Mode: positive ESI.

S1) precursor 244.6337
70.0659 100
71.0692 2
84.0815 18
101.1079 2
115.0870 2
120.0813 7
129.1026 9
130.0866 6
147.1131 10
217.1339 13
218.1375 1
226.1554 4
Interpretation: Unknown. Elutes at 4.1 min.

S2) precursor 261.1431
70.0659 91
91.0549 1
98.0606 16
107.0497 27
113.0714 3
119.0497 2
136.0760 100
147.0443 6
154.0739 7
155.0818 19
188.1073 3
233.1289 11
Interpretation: Small ions: 155.0818 C7H11N2O2+. Elutes at 4.1 min.

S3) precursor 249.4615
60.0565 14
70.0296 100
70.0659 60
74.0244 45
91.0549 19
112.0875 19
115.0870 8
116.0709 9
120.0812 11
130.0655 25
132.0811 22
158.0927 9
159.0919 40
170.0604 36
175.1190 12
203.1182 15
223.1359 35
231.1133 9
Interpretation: Unassigned. Elutes at 4.1 min.

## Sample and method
Source: Pseudomonas baetica
Instrument: Q Exactive
Preparation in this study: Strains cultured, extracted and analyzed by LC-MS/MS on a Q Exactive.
Strain: 04-6(1)
Data set: Tiny Earth JGI strains Batch 1
